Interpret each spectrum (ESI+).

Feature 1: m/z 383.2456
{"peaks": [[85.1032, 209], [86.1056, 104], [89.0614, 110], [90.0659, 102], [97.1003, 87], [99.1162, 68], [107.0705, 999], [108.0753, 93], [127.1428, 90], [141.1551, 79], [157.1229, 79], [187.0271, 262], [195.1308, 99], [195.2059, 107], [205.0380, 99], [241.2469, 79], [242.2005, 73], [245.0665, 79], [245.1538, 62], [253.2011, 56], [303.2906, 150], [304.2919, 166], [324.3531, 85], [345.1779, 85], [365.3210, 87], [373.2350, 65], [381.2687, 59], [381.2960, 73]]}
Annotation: [M+H]+ of C18H38O6S; probably 2-(2-tetradecoxyethoxy)ethyl hydrogen sulfate, CCCCCCCCCCCCCCOCCOCCOS(=O)(=O)O or a near isomer. This scan alone may not settle the call. tR 6.7 min.
Candidates for C18H38O6S [M+H]+, with the chance of each: 2-(2-tetradecoxyethoxy)ethyl hydrogen sulfate, CCCCCCCCCCCCCCOCCOCCOS(=O)(=O)O (70%); not listed (30%)

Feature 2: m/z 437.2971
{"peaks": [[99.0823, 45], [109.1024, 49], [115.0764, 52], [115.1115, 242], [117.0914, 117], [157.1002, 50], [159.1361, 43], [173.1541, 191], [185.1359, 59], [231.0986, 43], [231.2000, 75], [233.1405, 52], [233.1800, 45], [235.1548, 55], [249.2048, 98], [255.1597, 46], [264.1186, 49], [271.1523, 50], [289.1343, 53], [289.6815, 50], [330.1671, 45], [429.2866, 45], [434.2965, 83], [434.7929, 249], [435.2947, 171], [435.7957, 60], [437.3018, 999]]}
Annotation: Fragments with one fitting formula: 109.1024 C8H13+, 99.0823 C6H11O+. tR 7.6 min.

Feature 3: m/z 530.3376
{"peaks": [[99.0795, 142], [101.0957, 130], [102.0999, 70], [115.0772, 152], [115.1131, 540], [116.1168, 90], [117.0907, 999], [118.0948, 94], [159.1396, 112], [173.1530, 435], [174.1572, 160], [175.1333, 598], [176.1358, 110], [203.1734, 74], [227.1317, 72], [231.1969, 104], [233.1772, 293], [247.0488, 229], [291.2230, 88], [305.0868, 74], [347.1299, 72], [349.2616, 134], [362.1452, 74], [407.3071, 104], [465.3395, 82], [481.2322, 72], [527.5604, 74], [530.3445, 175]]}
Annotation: Fragments with one fitting formula: 115.0772 C6H11O2+. tR 8.2 min.

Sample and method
Organism: Homo sapiens
Acquired on: maXis
Clinical group: healthy
Material: skin swab, armpit
Method: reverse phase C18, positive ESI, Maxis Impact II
Time: Week 7
Title: Lululemon clothes study
MassIVE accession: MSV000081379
